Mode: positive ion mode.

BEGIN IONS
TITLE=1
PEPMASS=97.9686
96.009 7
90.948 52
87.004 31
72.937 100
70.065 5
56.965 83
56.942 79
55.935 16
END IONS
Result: Reads as inorganic or metal-containing ion. (p = 0.80). Retention 19.0 min.

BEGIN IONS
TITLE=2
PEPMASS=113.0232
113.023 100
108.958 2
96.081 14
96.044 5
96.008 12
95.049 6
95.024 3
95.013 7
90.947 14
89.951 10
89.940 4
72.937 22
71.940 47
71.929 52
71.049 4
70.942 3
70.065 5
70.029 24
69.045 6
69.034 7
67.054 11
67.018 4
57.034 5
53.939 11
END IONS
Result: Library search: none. No confident formula. Neutral losses: H2O to 95.013, CO2 to 69.034. Low-mass fragments fit 95.013 C5H3O2+, 69.034 C4H5O+, 67.018 C4H3O+, 57.034 C3H5O+. Retention 19.1 min.

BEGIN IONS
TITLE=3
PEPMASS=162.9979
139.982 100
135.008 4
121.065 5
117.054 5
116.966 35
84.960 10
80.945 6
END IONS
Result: Reads as inorganic or metal-containing ion. (p = 0.80). Retention 19.1 min.

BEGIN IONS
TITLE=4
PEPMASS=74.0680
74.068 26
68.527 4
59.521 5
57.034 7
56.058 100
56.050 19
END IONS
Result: Ion formula C4H9O+; adduct and structure open. What was isolated is the M+1 isotope of that ion. Retention 19.2 min.

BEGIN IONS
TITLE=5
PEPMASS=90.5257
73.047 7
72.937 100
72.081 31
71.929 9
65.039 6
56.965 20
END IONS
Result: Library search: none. No confident formula. Retention 19.2 min.

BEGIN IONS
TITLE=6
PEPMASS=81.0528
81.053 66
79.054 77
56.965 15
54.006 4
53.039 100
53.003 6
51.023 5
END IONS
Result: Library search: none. No confident formula. Retention 19.2 min.

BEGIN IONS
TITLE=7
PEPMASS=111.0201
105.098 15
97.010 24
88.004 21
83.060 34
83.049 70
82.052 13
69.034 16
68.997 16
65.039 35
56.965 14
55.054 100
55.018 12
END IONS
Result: Best ion formula, uncertain: C4H8KO+. Another ion of the same compound would help confirm this. Retention 19.2 min.

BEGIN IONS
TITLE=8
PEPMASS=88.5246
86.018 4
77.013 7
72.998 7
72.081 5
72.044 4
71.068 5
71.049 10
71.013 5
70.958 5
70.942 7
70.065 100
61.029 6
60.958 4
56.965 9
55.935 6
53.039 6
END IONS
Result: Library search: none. No confident formula. Retention 19.3 min.

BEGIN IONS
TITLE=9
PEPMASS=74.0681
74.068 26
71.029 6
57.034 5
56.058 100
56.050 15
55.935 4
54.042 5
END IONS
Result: Ion formula C4H9O+; adduct and structure open. What was isolated is the M+1 isotope of that ion. Retention 19.3 min.

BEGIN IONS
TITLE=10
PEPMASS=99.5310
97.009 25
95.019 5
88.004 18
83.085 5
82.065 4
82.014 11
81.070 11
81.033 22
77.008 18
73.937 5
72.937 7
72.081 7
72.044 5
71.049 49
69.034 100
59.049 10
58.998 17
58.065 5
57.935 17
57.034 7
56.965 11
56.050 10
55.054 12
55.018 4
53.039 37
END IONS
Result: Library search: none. No confident formula. Retention 19.3 min.

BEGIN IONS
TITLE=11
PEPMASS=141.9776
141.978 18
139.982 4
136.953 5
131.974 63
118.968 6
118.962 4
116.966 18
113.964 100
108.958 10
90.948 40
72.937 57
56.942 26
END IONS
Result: Reads as inorganic or metal-containing ion. (p = 0.80). Retention 19.3 min.

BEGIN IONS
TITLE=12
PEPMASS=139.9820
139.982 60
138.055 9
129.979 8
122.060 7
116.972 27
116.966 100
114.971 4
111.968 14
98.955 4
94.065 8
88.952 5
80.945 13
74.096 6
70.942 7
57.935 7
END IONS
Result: Reads as inorganic or metal-containing ion. (p = 0.80). Retention 19.3 min.

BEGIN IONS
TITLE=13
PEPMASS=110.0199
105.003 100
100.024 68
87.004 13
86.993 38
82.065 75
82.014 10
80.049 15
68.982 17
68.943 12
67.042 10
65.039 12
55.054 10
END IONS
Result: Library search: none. No confident formula. Low-mass fragments fit 65.039 C5H5+. Retention 19.3 min.

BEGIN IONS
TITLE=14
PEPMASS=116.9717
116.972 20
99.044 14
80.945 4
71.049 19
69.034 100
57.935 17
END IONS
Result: Reads as inorganic or metal-containing ion. A better scan would help confirm this. (p = 0.78). Retention 19.3 min.

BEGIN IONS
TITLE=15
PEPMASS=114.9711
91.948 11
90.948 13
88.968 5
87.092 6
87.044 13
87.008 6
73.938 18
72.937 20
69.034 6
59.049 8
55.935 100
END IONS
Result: Reads as inorganic or metal-containing ion. (p = 0.80). Retention 19.3 min.

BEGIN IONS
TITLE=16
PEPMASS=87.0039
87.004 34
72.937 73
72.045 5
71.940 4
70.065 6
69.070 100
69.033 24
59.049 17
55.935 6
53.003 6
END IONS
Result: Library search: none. No confident formula. Retention 19.4 min.

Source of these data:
Species: Homo sapiens
Material: breast milk
Method: LC-MS/MS positive, data-dependent MS2 setting IE2
Data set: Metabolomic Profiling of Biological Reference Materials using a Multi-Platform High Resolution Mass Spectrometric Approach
